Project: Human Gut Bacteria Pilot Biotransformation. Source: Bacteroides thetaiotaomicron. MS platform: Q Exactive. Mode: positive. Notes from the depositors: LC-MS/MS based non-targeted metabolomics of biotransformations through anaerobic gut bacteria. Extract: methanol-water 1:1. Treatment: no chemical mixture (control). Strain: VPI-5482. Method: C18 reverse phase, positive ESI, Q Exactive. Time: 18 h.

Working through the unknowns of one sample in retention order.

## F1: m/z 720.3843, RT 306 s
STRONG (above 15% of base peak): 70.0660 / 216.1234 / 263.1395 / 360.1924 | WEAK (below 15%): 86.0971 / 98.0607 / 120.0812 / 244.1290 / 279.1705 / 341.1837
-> Small ions: 120.0812 C8H10N+, 98.0607 C5H8NO+, 86.0971 C5H12N+. Formula: undetermined. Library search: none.

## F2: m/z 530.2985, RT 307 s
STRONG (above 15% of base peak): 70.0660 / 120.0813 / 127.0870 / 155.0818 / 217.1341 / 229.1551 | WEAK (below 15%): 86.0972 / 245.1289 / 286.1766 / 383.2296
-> [M+H]+ of C27H39N5O6; a weak lead is CCC(C)C(NC(=O)C1CCCN1C(=O)CNC(=O)C1CCCN1C(=O)C(N)Cc1ccccc1)C(=O)O or something close to it. Estimated probability 0.53.
Peak formulas, by exact mass: 70.0660: C4H8N+ | 86.0972: C5H12N+ | 120.0813: C8H10N+ | 127.0870: C6H11N2O+ | 155.0818: C7H11N2O2+ | 217.1341: C13H17N2O+ | 229.1551: C11H21N2O3+ | 245.1289: C14H17N2O2+ | 286.1766: C13H24N3O4+ | 383.2296: C18H31N4O5+
Candidates for C27H39N5O6 [M+H]+, with the chance of each: CCC(C)C(NC(=O)C1CCCN1C(=O)CNC(=O)C1CCCN1C(=O)C(N)Cc1ccccc1)C(=O)O 0.40 | CC(C)CC(NC(=O)C1CCCN1C(=O)CNC(=O)C1CCCN1C(=O)C(N)Cc1ccccc1)C(=O)O (in silico) 0.04 | something else 0.56

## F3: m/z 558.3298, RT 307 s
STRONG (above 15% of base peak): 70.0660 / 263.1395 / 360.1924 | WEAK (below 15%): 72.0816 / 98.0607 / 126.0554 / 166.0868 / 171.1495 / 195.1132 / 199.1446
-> Likely CC(C)C(N)C(=O)NC(C(=O)N1CCCC1C(=O)N1CCCC1C(=O)NC(Cc1ccccc1)C(=O)O)C(C)C or a close isomer (C29H43N5O6, [M+H]+). Estimated probability 0.77.
Peak formulas, by exact mass: 70.0660: C4H8N+ | 72.0816: C4H10N+ | 98.0607: C5H8NO+ | 126.0554: C6H8NO2+ | 171.1495: C9H19N2O+ | 195.1132: C10H15N2O2+ | 199.1446: C10H19N2O2+ | 263.1395: C14H19N2O3+ | 360.1924: C19H26N3O4+
Candidates for C29H43N5O6 [M+H]+, with the chance of each: CC(C)C(N)C(=O)NC(C(=O)N1CCCC1C(=O)N1CCCC1C(=O)NC(Cc1ccccc1)C(=O)O)C(C)C 0.77 | something else 0.23

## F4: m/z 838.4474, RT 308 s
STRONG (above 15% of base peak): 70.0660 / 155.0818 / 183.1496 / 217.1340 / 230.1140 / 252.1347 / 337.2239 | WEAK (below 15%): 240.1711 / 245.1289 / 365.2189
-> [M+H]+ of C41H59N9O10; a weak lead is CCC(C)C(NC(=O)C1CCCN1C(=O)CNC(=O)C1CCCN1C(=O)C(Cc1ccccc1)NC(=O)C1CCCN1)C(=O)N1CCCC1C(=O)NC(CC(N)=O)C(=O)O or something close to it. Estimated probability 0.51.
Peak formulas, by exact mass: 70.0660: C4H8N+ | 155.0818: C7H11N2O2+ | 183.1496: C10H19N2O+ | 217.1340: C13H17N2O+ | 230.1140: C9H16N3O4+ | 240.1711: C12H22N3O2+ | 245.1289: C14H17N2O2+ | 252.1347: C12H18N3O3+
Candidates for C41H59N9O10 [M+H]+, with the chance of each: CCC(C)C(NC(=O)C1CCCN1C(=O)CNC(=O)C1CCCN1C(=O)C(Cc1ccccc1)NC(=O)C1CCCN1)C(=O)N1CCCC1C(=O)NC(CC(N)=O)C(=O)O 0.42 | CC(C)CC(NC(=O)C1CCCN1C(=O)CNC(=O)C1CCCN1C(=O)C(Cc1ccccc1)NC(=O)C1CCCN1)C(=O)N1CCCC1C(=O)NC(CC(N)=O)C(=O)O (in silico) 0.03 | something else 0.55

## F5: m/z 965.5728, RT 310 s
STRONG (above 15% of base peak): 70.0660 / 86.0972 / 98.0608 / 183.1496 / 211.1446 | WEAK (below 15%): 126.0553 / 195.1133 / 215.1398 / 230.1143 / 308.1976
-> Tentative composition C45H77N10O13+. Estimated probability 0.61.
Peak formulas, by exact mass: 70.0660: C4H8N+ | 86.0972: C5H12N+ | 98.0608: C5H8NO+ | 126.0553: C6H8NO2+ | 183.1496: C10H19N2O+ | 195.1133: C10H15N2O2+ | 211.1446: C11H19N2O2+ | 215.1398: C10H19N2O3+ | 230.1143: C9H16N3O4+ | 308.1976: C16H26N3O3+
Candidates for C45H76N10O13 [M+H]+, with the chance of each: CCC(C)C(N)C(=O)N1CCCC1C(=O)N1CCCC1C(=O)NC(CC(C)C)C(=O)NC(C(=O)NC(CCC(N)=O)C(=O)NC(C(=O)N1CCCC1C(=O)NC(C(=O)O)C(C)C)C(C)O)C(C)O 0.12 | something else 0.88

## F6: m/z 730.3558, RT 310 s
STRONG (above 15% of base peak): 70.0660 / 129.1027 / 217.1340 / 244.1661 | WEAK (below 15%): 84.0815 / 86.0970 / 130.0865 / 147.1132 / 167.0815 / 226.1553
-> Small ions: 147.1132 C6H15N2O2+, 129.1027 C6H13N2O+, 86.0970 C5H12N+, 84.0815 C5H10N+. Formula: undetermined. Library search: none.

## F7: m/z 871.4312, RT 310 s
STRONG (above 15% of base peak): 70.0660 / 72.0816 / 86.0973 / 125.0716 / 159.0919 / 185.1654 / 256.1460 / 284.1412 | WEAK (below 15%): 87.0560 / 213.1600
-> Likely formula C40H58N10O12 ([M+H]+, ion C40H59N10O12+). Estimated probability 0.76.
Peak formulas, by exact mass: 70.0660: C4H8N+ | 72.0816: C4H10N+ | 86.0973: C5H12N+ | 87.0560: C3H7N2O+ | 125.0716: C6H9N2O+ | 159.0919: C10H11N2+ | 185.1654: C10H21N2O+ | 213.1600: C11H21N2O2+ | 256.1460: C15H18N3O+

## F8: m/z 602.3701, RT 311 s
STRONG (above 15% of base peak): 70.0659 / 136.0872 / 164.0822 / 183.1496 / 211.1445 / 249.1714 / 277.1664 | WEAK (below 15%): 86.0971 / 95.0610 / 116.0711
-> Small ions: 136.0872 C7H10N3+, 116.0711 C5H10NO2+, 95.0610 C5H7N2+, 86.0971 C5H12N+. Formula: undetermined. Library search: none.

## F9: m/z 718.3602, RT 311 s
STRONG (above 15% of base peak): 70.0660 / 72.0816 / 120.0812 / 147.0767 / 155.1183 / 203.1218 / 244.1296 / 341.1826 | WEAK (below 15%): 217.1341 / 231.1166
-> [M+H]+ of C34H51N7O8S; a weak lead is CSCCC(NC(=O)C(N)C(C)C)C(=O)NC(Cc1ccccc1)C(=O)N1CCCC1C(=O)N1CCCC1C(=O)NC(CCC(N)=O)C(=O)O or something close to it. Class: Polypeptides. Estimated probability 0.58.
Peak formulas, by exact mass: 70.0660: C4H8N+ | 72.0816: C4H10N+ | 120.0812: C8H10N+ | 147.0767: C5H11N2O3+ | 155.1183: C8H15N2O+ | 203.1218: C9H19N2OS+ | 217.1341: C13H17N2O+ | 244.1296: C10H18N3O4+ | 341.1826: C15H25N4O5+
Candidates for C34H51N7O8S [M+H]+, with the chance of each: CSCCC(NC(=O)C(N)C(C)C)C(=O)NC(Cc1ccccc1)C(=O)N1CCCC1C(=O)N1CCCC1C(=O)NC(CCC(N)=O)C(=O)O 0.58 | something else 0.42

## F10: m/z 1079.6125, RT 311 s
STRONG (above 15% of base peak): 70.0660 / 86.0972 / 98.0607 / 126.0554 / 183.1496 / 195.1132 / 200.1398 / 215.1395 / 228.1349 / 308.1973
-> [M+H]+ of C49H82N12O15; a weak lead is CCC(C)C(NC(=O)C(N)CC(N)=O)C(=O)N1CCCC1C(=O)N1CCCC1C(=O)NC(CC(C)C)C(=O)NC(C(=O)NC(CCC(N)=O)C(=O)NC(C(=O)N1CCCC1C(=O)NC(C(=O)O)C(C)C)C(C)O)C(C)O or something close to it. Estimated probability 0.52.
Peak formulas, by exact mass: 70.0660: C4H8N+ | 86.0972: C5H12N+ | 98.0607: C5H8NO+ | 126.0554: C6H8NO2+ | 183.1496: C10H19N2O+ | 195.1132: C10H15N2O2+ | 200.1398: C9H18N3O2+ | 215.1395: C10H19N2O3+ | 228.1349: C10H18N3O3+ | 308.1973: C16H26N3O3+
Candidates for C49H82N12O15 [M+H]+, with the chance of each: CCC(C)C(NC(=O)C(N)CC(N)=O)C(=O)N1CCCC1C(=O)N1CCCC1C(=O)NC(CC(C)C)C(=O)NC(C(=O)NC(CCC(N)=O)C(=O)NC(C(=O)N1CCCC1C(=O)NC(C(=O)O)C(C)C)C(C)O)C(C)O 0.25 | something else 0.75

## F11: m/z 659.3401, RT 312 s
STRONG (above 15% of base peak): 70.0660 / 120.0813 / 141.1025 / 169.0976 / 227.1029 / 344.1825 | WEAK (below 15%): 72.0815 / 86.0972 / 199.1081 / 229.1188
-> Tentative composition C32H47N6O9+. Estimated probability 0.59.
Peak formulas, by exact mass: 70.0660: C4H8N+ | 72.0815: C4H10N+ | 86.0972: C5H12N+ | 120.0813: C8H10N+ | 141.1025: C7H13N2O+ | 169.0976: C8H13N2O2+ | 199.1081: C9H15N2O3+ | 227.1029: C10H15N2O4+ | 229.1188: C10H17N2O4+ | 344.1825: C15H26N3O6+

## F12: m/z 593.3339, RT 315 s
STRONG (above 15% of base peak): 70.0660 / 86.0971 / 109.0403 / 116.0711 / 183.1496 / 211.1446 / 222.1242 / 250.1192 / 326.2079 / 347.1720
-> Tentative composition C33H45N4O6+. This spectrum alone may not be enough to confirm it. Estimated probability 0.59.
Peak formulas, by exact mass: 70.0660: C4H8N+ | 86.0971: C5H12N+ | 109.0403: C5H5N2O+ | 116.0711: C5H10NO2+ | 183.1496: C10H19N2O+ | 211.1446: C11H19N2O2+ | 222.1242: C11H16N3O2+ | 250.1192: C12H16N3O3+ | 326.2079: C16H28N3O4+ | 347.1720: C17H23N4O4+

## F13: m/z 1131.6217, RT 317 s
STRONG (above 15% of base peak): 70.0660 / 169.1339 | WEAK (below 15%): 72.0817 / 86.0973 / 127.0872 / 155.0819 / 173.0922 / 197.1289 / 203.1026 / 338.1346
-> Tentative composition C51H83N14O15+. Estimated probability 0.57.
Peak formulas, by exact mass: 70.0660: C4H8N+ | 72.0817: C4H10N+ | 86.0973: C5H12N+ | 127.0872: C6H11N2O+ | 155.0819: C7H11N2O2+ | 169.1339: C9H17N2O+ | 173.0922: C7H13N2O3+ | 197.1289: C10H17N2O2+

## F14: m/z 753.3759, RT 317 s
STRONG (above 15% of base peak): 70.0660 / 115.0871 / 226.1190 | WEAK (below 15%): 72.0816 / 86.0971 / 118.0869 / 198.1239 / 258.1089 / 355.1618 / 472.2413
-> Likely formula C33H52N8O12 ([M+H]+, ion C33H53N8O12+). Estimated probability 0.78.
Peak formulas, by exact mass: 70.0660: C4H8N+ | 72.0816: C4H10N+ | 86.0971: C5H12N+ | 115.0871: C5H11N2O+ | 198.1239: C9H16N3O2+ | 226.1190: C10H16N3O3+
Candidates for C33H52N8O12 [M+H]+, with the chance of each: CC(C)CC(NC(=O)CNC(=O)C1CCC(=O)N1)C(=O)N1CCCC1C(=O)NC(CCC(N)=O)C(=O)NC(CCC(=O)O)C(=O)NC(C(=O)O)C(C)C (in silico) 0.06 | CCC(C)C(NC(=O)CNC(=O)C1CCC(=O)N1)C(=O)N1CCCC1C(=O)NC(CCC(N)=O)C(=O)NC(CCC(=O)O)C(=O)NC(C(=O)O)C(C)C (in silico) 0.04 | something else 0.90

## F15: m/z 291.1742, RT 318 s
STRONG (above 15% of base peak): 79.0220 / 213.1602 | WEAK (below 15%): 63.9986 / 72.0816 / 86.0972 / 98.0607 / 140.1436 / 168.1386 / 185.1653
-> Ranked ion formulas (unconfirmed): C13H27N2O3S+ (84% of fragment height). The first would be C13H26N2O3S as [M+H]+. Under C13H27N2O3S+: main product ions: 213.1602 C11H21N2O2+, 185.1653 C10H21N2O+, 168.1386 C10H18NO+, 140.1436 C9H18N+, 86.0972 C5H12N+, 79.0220 C2H7OS+, 72.0816 C4H10N+. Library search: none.

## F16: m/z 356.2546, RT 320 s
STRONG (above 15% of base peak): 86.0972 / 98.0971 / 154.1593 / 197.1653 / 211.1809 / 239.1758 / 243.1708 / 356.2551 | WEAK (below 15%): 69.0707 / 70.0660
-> Likely formula C18H33N3O4 ([M+H]+, ion C18H34N3O4+). Class: Carboxylic acids and derivatives. Estimated probability 0.80.
Peak formulas, by exact mass: 70.0660: C4H8N+ | 86.0972: C5H12N+ | 98.0971: C6H12N+ | 154.1593: C10H20N+ | 197.1653: C11H21N2O+ | 211.1809: C12H23N2O+ | 239.1758: C13H23N2O2+ | 243.1708: C12H23N2O3+ | 356.2551: C18H34N3O4+ (precursor)

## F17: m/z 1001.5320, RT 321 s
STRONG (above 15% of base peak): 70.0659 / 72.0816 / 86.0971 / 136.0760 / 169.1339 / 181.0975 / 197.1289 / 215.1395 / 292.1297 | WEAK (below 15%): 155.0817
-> Likely CC(C)CC(NC(=O)C(NC(=O)C1CCCN1C(=O)C(CCC(=O)O)NC(=O)C(CCC(N)=O)NC(=O)C(N)Cc1ccc(O)cc1)C(C)C)C(=O)NCC(=O)N1CCCC1C(=O)NC(C(=O)O)C(C)C or a close isomer (C47H72N10O14, [M+H]+). Estimated probability 0.74.
Peak formulas, by exact mass: 70.0659: C4H8N+ | 72.0816: C4H10N+ | 86.0971: C5H12N+ | 136.0760: C8H10NO+ | 155.0817: C7H11N2O2+ | 169.1339: C9H17N2O+ | 181.0975: C9H13N2O2+ | 197.1289: C10H17N2O2+ | 215.1395: C10H19N2O3+ | 292.1297: C14H18N3O4+
Candidates for C47H72N10O14 [M+H]+, with the chance of each: CC(C)CC(NC(=O)C(NC(=O)C1CCCN1C(=O)C(CCC(=O)O)NC(=O)C(CCC(N)=O)NC(=O)C(N)Cc1ccc(O)cc1)C(C)C)C(=O)NCC(=O)N1CCCC1C(=O)NC(C(=O)O)C(C)C 0.74 | something else 0.26

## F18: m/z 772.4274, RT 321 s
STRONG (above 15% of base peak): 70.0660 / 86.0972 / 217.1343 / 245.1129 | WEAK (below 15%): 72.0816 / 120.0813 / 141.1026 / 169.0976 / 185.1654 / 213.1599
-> Likely formula C38H57N7O10 ([M+H]+, ion C38H58N7O10+). Estimated probability 0.89.
Peak formulas, by exact mass: 70.0660: C4H8N+ | 72.0816: C4H10N+ | 86.0972: C5H12N+ | 120.0813: C8H10N+ | 141.1026: C7H13N2O+ | 169.0976: C8H13N2O2+ | 185.1654: C10H21N2O+ | 213.1599: C11H21N2O2+ | 217.1343: C13H17N2O+ | 245.1129: C8H15N5O4+•
Candidates for C38H57N7O10 [M+H]+, with the chance of each: CC(C)CC(N)C(=O)NC(C(=O)NC(C)C(=O)N1CCCC1C(=O)NC(Cc1ccccc1)C(=O)N1CCCC1C(=O)NC(CCC(=O)O)C(=O)O)C(C)C (in silico) 0.13 | something else 0.87

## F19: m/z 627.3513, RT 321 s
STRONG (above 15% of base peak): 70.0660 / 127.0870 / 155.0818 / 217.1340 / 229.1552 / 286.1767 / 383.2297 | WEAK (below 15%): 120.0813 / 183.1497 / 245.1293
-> Likely Isoleucine, L-prolyl-phenylalanyl-prolylglycyl-prolyl-, CCC(C)C(NC(=O)C1CCCN1C(=O)CNC(=O)C1CCCN1C(=O)C(Cc1ccccc1)NC(=O)C1CCCN1)C(=O)O or a close isomer (C32H46N6O7, [M+H]+). Estimated probability 0.74.
Peak formulas, by exact mass: 70.0660: C4H8N+ | 120.0813: C8H10N+ | 127.0870: C6H11N2O+ | 155.0818: C7H11N2O2+ | 183.1497: C10H19N2O+ | 217.1340: C13H17N2O+ | 229.1552: C11H21N2O3+ | 245.1293: C14H17N2O2+ | 286.1767: C13H24N3O4+ | 383.2297: C18H31N4O5+
Candidates for C32H46N6O7 [M+H]+, with the chance of each: Isoleucine, L-prolyl-phenylalanyl-prolylglycyl-prolyl-, CCC(C)C(NC(=O)C1CCCN1C(=O)CNC(=O)C1CCCN1C(=O)C(Cc1ccccc1)NC(=O)C1CCCN1)C(=O)O 0.74 | something else 0.26

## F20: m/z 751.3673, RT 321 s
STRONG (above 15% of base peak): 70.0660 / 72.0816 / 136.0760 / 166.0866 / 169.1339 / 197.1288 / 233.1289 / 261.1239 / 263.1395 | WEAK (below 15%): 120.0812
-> [M+H]+ of C38H50N6O10; a weak lead is CC(C)C(NC(=O)C1CCCN1C(=O)C(N)Cc1ccc(O)cc1)C(=O)NC(CCC(=O)O)C(=O)N1CCCC1C(=O)NC(Cc1ccccc1)C(=O)O or something close to it. Class: Carboxylic acids and derivatives. Estimated probability 0.63.
Peak formulas, by exact mass: 70.0660: C4H8N+ | 72.0816: C4H10N+ | 120.0812: C8H10N+ | 136.0760: C8H10NO+ | 166.0866: C9H12NO2+ | 169.1339: C9H17N2O+ | 197.1288: C10H17N2O2+ | 233.1289: C13H17N2O2+ | 261.1239: C14H17N2O3+ | 263.1395: C14H19N2O3+
Candidates for C38H50N6O10 [M+H]+, with the chance of each: CC(C)C(NC(=O)C1CCCN1C(=O)C(N)Cc1ccc(O)cc1)C(=O)NC(CCC(=O)O)C(=O)N1CCCC1C(=O)NC(Cc1ccccc1)C(=O)O 0.63 | something else 0.37

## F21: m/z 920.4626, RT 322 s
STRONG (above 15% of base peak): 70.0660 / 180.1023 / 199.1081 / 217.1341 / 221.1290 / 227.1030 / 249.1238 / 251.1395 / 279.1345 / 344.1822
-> Formula: undetermined. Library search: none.

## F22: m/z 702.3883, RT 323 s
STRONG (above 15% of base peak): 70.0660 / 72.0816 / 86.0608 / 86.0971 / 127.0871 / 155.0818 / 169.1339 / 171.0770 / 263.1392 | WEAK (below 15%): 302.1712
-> Small ions: 171.0770 C7H11N2O3+, 169.1339 C9H17N2O+, 155.0818 C7H11N2O2+, 127.0871 C6H11N2O+, 86.0971 C5H12N+, 86.0608 C4H8NO+. Commonly read as 86.0971 (leucine or isoleucine immonium), though other structures fit. Formula: undetermined. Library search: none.

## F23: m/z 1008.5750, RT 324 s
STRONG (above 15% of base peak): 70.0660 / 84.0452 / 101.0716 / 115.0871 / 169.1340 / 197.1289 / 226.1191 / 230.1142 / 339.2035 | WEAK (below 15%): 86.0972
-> Tentative composition C46H78N11O14+. Estimated probability 0.89.
Peak formulas, by exact mass: 70.0660: C4H8N+ | 84.0452: C4H6NO+ | 86.0972: C5H12N+ | 101.0716: C4H9N2O+ | 115.0871: C5H11N2O+ | 169.1340: C9H17N2O+ | 197.1289: C10H17N2O2+ | 226.1191: C10H16N3O3+ | 230.1142: C9H16N3O4+

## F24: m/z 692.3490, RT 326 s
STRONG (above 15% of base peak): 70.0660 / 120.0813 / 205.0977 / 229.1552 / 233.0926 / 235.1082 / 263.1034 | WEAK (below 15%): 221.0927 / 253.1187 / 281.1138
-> Likely formula C33H49N5O11 ([M+H]+, ion C33H50N5O11+). A better scan would help confirm this. Estimated probability 0.72.
Peak formulas, by exact mass: 70.0660: C4H8N+ | 120.0813: C8H10N+ | 205.0977: C11H13N2O2+ | 221.0927: C11H13N2O3+ | 229.1552: C11H21N2O3+ | 233.0926: C12H13N2O3+ | 235.1082: C12H15N2O3+ | 253.1187: C12H17N2O4+ | 263.1034: C13H15N2O4+ | 281.1138: C13H17N2O5+

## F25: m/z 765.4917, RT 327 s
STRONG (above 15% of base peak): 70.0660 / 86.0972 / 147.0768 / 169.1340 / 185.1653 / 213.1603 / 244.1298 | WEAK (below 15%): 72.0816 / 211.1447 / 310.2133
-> Likely formula C37H64N8O9 ([M+H]+, ion C37H65N8O9+). Estimated probability 0.76.
Peak formulas, by exact mass: 70.0660: C4H8N+ | 72.0816: C4H10N+ | 86.0972: C5H12N+ | 147.0768: C5H11N2O3+ | 169.1340: C9H17N2O+ | 185.1653: C10H21N2O+ | 211.1447: C11H19N2O2+ | 213.1603: C11H21N2O2+ | 244.1298: C10H18N3O4+ | 310.2133: C16H28N3O3+

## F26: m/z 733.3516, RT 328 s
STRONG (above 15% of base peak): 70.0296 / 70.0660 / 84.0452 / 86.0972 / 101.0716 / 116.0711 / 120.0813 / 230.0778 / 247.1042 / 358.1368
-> Small ions: 120.0813 C8H10N+, 116.0711 C5H10NO2+, 101.0716 C4H9N2O+, 86.0972 C5H12N+, 84.0452 C4H6NO+. Commonly read as 120.0813 (phenylalanine immonium), 84.0452 (glutamate or glutamine fragment), though other structures fit. Formula: undetermined. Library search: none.

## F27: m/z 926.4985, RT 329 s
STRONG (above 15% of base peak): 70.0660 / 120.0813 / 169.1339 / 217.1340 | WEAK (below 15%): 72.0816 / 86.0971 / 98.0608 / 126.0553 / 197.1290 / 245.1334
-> [M+H]+ of C45H67N9O12; a weak lead is CCC(C)C(NC(=O)C(Cc1ccccc1)NC(=O)C1CCCN1C(=O)C1CCCN1C(=O)C(N)C(C)C)C(=O)NC(CCC(N)=O)C(=O)N1CCCC1C(=O)NC(CCC(=O)O)C(=O)O or something close to it. Estimated probability 0.52.
Peak formulas, by exact mass: 70.0660: C4H8N+ | 72.0816: C4H10N+ | 86.0971: C5H12N+ | 98.0608: C5H8NO+ | 120.0813: C8H10N+ | 126.0553: C6H8NO2+ | 169.1339: C9H17N2O+ | 197.1290: C10H17N2O2+ | 217.1340: C13H17N2O+
Candidates for C45H67N9O12 [M+H]+, with the chance of each: CCC(C)C(NC(=O)C(Cc1ccccc1)NC(=O)C1CCCN1C(=O)C1CCCN1C(=O)C(N)C(C)C)C(=O)NC(CCC(N)=O)C(=O)N1CCCC1C(=O)NC(CCC(=O)O)C(=O)O 0.15 | CC(C)CC(NC(=O)C(Cc1ccccc1)NC(=O)C1CCCN1C(=O)C1CCCN1C(=O)C(N)C(C)C)C(=O)NC(CCC(N)=O)C(=O)N1CCCC1C(=O)NC(CCC(=O)O)C(=O)O (in silico) 0.04 | something else 0.81

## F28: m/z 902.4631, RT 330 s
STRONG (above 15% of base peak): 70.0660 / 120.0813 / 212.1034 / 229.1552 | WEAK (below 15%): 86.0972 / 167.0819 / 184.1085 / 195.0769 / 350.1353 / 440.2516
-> [M+H]+ of C42H63N9O13; a weak lead is CCC(C)C(NC(=O)C1CCCN1C(=O)C(CC(N)=O)NC(=O)C1CCCN1C(=O)C(NC(=O)C(CC(=O)O)NC(=O)C(CO)NC(=O)C(N)Cc1ccccc1)C(C)CC)C(=O)O or something close to it. Estimated probability 0.51.
Peak formulas, by exact mass: 70.0660: C4H8N+ | 86.0972: C5H12N+ | 120.0813: C8H10N+ | 167.0819: C8H11N2O2+ | 184.1085: C8H14N3O2+ | 195.0769: C9H11N2O3+ | 212.1034: C9H14N3O3+ | 229.1552: C11H21N2O3+ | 350.1353: C16H20N3O6+
Candidates for C42H63N9O13 [M+H]+, with the chance of each: CCC(C)C(NC(=O)C1CCCN1C(=O)C(CC(N)=O)NC(=O)C1CCCN1C(=O)C(NC(=O)C(CC(=O)O)NC(=O)C(CO)NC(=O)C(N)Cc1ccccc1)C(C)CC)C(=O)O 0.28 | CCC(C)C(NC(=O)C(CC(=O)O)NC(=O)C(CO)NC(=O)C(N)Cc1ccccc1)C(=O)N1CCCC1C(=O)NC(CC(N)=O)C(=O)N1CCCC1C(=O)NC(CC(C)C)C(=O)O (in silico) 0.03 | something else 0.69

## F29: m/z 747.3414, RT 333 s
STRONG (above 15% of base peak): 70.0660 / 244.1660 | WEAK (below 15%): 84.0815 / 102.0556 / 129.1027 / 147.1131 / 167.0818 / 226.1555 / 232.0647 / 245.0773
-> Tentative composition C35H51N6O10S+. Estimated probability 0.59.
Peak formulas, by exact mass: 70.0660: C4H8N+ | 84.0815: C5H10N+ | 102.0556: C4H8NO2+ | 129.1027: C6H13N2O+ | 147.1131: C6H15N2O2+ | 167.0818: C8H11N2O2+ | 226.1555: C11H20N3O2+ | 232.0647: C9H14NO4S+ | 244.1660: C11H22N3O3+ | 245.0773: C9H13N2O6+

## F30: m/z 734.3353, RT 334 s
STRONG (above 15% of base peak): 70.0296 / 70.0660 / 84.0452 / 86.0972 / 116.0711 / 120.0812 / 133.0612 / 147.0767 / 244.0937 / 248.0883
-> Likely formula C33H47N7O12 ([M+H]+, ion C33H48N7O12+). Estimated probability 0.81.
Peak formulas, by exact mass: 70.0296: C3H4NO+ | 70.0660: C4H8N+ | 84.0452: C4H6NO+ | 86.0972: C5H12N+ | 116.0711: C5H10NO2+ | 120.0812: C8H10N+ | 133.0612: C4H9N2O3+ | 147.0767: C5H11N2O3+ | 244.0937: C9H14N3O5+ | 248.0883: C8H14N3O6+
